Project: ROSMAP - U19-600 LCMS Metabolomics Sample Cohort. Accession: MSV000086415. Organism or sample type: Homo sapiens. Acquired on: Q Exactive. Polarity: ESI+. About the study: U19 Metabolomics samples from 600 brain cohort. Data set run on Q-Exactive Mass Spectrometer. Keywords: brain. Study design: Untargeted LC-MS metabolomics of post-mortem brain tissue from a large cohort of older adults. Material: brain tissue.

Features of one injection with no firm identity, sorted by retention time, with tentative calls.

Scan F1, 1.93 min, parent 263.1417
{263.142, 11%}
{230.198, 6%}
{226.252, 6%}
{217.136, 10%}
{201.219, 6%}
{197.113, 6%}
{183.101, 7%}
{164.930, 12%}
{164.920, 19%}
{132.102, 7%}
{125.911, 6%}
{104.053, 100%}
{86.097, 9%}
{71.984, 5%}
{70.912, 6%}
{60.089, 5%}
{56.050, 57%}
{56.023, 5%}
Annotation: C11H23N2O3S+; most likely C11H22N2O3S as [M+H]+. No structure assigned. (p = 0.94).
Fragment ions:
56.050: C3H6N+
86.097: C5H12N+
104.053: C4H10NS+
132.102: C6H14NO2+
183.101: C10H15O3+ (CH8N2S lost)
217.136: C10H21N2OS+ (CH2O2 lost)
263.142: C11H23N2O3S+ (precursor)
Possible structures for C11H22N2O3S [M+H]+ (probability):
Met-Leu, CSCCC(N)C(=O)NC(CC(C)C)C(=O)O, p=0.09
methionylisoleucine, CCC(C)C(NC(=O)C(N)CCSC)C(=O)O, p=0.08
none of these, p=0.83

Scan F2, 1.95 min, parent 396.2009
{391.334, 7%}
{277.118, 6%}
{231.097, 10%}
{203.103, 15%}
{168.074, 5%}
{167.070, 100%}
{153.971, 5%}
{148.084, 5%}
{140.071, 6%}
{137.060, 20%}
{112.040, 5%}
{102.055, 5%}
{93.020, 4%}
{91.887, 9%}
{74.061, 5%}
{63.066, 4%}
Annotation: C20H30NO7+; most likely C20H26O7 as [M+NH4]+. No structure assigned. (p = 0.70).
Fragment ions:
137.060: C8H9O2+
167.070: C9H11O3+

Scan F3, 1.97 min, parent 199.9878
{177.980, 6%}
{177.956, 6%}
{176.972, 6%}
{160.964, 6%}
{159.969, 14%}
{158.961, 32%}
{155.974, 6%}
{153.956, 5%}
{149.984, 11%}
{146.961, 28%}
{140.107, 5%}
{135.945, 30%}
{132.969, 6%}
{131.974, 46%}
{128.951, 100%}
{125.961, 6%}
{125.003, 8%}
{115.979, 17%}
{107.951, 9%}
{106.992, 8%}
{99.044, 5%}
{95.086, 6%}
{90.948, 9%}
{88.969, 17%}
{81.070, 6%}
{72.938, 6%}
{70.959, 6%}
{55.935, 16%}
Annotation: Likely inorganic or metal-containing ion. (p = 0.80)

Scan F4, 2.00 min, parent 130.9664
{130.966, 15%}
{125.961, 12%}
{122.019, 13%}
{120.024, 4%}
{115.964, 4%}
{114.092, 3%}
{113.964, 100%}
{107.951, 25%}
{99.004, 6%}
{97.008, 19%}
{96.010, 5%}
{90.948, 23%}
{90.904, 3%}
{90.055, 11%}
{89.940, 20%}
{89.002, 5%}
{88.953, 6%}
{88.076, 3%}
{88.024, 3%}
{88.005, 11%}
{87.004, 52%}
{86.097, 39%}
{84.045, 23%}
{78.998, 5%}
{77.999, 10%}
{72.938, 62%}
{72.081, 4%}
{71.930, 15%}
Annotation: Probably not a sample metabolite as such: iron adduct ion, FeC2H5NO2+. (p = 0.97)

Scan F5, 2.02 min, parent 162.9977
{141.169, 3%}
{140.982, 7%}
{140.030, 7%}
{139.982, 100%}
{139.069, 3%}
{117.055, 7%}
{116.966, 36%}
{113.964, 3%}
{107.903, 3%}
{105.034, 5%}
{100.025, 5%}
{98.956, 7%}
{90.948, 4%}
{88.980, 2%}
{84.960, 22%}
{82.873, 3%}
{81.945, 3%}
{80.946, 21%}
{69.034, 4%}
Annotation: Likely inorganic or metal-containing ion. (p = 0.80)

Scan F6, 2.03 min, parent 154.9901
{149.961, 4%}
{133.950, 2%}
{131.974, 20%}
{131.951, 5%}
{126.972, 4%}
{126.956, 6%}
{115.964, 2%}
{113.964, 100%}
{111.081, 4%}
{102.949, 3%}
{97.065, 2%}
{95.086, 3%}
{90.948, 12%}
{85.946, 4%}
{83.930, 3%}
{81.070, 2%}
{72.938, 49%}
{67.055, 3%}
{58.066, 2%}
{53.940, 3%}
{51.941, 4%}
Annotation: Likely inorganic or metal-containing ion. (p = 0.80)

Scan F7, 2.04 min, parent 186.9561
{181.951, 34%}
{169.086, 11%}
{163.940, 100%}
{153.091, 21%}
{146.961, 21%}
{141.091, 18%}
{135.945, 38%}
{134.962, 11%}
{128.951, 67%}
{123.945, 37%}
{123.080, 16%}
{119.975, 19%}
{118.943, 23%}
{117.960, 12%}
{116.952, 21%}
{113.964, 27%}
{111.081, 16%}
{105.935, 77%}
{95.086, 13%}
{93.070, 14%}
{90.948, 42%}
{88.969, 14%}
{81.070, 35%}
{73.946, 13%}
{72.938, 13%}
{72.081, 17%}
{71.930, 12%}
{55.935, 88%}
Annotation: Likely inorganic or metal-containing ion. (p = 0.80)

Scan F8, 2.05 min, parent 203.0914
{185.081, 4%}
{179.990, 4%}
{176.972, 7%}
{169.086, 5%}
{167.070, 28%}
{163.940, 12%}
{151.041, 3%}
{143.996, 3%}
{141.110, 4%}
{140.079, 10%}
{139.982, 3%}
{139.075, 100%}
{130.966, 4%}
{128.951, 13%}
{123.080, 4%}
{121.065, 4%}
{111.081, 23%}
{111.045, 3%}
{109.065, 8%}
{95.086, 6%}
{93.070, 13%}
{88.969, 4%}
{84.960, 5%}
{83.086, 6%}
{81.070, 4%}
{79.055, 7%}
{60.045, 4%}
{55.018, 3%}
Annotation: C9H15O5+; most likely C9H14O5 as [M+H]+. No structure assigned. (p = 0.89).
Fragment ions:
79.055: C6H7+
81.070: C6H9+
83.086: C6H11+
93.070: C7H9+
95.086: C7H11+
109.065: C7H9O+ (C2H6O4 lost)
111.081: C7H11O+ (C2H4O4 lost)
121.065: C8H9O+ (CH6O4 lost)
139.075: C8H11O2+ (CH2O2 + H2O lost)
167.070: C9H11O3+ (2 H2O lost)

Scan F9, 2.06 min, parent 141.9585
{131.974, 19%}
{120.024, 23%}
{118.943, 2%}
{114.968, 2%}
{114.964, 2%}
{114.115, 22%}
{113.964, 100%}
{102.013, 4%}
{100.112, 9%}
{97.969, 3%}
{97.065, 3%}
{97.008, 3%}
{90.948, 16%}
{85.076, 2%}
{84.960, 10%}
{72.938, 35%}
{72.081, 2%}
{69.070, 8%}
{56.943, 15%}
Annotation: Likely inorganic or metal-containing ion. (p = 0.80)

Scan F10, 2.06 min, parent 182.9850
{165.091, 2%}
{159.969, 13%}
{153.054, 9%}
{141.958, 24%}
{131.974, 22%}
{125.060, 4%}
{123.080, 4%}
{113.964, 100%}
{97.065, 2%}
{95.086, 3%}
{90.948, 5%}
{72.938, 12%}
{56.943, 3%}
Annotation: Likely inorganic or metal-containing ion. (p = 0.80)

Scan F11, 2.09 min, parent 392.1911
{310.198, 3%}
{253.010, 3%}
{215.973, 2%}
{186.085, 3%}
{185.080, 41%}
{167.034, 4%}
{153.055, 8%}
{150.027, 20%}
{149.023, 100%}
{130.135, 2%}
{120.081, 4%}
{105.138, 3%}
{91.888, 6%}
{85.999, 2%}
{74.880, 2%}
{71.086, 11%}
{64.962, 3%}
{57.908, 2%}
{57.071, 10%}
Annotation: Ion formula probably C17H30NO9+. (p = 0.60).
Fragment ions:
57.071: C4H9+
71.086: C5H11+
149.023: C8H5O3+
153.055: C8H9O3+
167.034: C8H7O4+
185.080: C9H13O4+

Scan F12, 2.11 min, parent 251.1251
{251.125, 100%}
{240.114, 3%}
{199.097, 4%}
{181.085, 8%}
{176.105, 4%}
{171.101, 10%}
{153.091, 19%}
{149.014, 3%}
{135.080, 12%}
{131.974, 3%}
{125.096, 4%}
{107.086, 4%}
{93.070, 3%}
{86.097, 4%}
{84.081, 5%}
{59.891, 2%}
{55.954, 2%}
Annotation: Fragments with one fitting formula: 171.101 C9H15O3+, 153.091 C9H13O2+, 125.096 C8H13O+, 107.086 C8H11+, 84.081 C5H10N+. Formula: undetermined. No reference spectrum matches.

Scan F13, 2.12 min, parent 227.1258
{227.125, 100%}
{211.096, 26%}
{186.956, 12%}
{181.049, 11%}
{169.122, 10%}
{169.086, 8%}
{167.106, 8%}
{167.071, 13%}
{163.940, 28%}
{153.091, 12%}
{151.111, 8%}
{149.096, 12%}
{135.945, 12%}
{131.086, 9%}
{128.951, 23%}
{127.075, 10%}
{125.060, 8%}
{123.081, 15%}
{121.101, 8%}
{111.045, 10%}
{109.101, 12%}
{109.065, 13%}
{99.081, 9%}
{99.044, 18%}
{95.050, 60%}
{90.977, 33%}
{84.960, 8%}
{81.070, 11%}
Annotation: Fragments with one fitting formula: 169.122 C10H17O2+, 167.071 C9H11O3+, 153.091 C9H13O2+, 151.111 C10H15O+, 149.096 C10H13O+, 99.081 C6H11O+. Formula: undetermined. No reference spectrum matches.

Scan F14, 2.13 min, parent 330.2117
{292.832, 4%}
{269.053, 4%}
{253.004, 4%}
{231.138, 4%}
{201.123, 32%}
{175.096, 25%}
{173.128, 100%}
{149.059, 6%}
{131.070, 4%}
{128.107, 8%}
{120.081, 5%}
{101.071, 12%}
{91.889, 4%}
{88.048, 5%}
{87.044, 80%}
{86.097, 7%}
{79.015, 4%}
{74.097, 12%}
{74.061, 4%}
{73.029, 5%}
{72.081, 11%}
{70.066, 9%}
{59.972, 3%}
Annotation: Fragments with one fitting formula: 173.128 C8H17N2O2+, 128.107 C7H14NO+, 101.071 C4H9N2O+, 87.044 C4H7O2+. Formula: undetermined. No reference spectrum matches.

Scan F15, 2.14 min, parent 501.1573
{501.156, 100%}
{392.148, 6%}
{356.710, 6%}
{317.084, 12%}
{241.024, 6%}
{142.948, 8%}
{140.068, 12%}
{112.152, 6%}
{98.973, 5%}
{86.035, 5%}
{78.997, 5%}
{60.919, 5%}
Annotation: Ion formula probably C20H30NaO13+. This scan alone may not settle the call.

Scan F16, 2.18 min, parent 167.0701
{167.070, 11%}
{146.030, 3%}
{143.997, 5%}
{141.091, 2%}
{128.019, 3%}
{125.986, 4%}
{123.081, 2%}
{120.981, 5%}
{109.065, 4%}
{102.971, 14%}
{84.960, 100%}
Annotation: The ion is C9H11O3+. Another ion of the same compound would help confirm this. Much of the strong signal is not assigned to this ion.

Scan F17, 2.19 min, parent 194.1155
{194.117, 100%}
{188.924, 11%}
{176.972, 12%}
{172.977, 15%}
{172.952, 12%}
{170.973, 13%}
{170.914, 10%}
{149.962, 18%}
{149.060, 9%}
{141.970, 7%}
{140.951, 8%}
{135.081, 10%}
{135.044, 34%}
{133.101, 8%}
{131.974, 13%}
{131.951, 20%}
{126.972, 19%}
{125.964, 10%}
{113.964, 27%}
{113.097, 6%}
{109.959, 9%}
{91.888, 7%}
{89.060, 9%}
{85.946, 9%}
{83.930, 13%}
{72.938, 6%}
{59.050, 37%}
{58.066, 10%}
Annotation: Likely inorganic or metal-containing ion. This scan alone may not settle the call. (p = 0.78)

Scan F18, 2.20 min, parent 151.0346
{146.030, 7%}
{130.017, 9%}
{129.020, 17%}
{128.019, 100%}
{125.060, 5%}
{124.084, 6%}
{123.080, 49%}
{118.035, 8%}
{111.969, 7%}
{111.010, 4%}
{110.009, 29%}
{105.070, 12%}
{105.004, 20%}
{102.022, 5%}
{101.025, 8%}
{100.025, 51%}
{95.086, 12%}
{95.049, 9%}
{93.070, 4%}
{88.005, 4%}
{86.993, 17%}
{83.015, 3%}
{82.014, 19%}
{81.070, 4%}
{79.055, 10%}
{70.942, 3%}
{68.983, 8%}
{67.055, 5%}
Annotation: Probably not a sample metabolite as such: magnesium adduct ion, MgC5H7N2O2+. (p = 0.79)

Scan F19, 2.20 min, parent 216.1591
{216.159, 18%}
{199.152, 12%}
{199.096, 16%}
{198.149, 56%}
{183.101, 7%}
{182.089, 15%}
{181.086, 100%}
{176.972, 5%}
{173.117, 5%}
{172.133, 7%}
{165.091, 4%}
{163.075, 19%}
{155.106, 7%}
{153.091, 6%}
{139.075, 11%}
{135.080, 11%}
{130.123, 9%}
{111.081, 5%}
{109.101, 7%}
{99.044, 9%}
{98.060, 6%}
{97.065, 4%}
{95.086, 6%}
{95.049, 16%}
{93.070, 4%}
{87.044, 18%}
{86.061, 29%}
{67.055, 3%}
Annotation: C11H22NO3+; most likely C11H21NO3 as [M+H]+. No structure assigned. Much of the strong signal is not assigned to this ion.
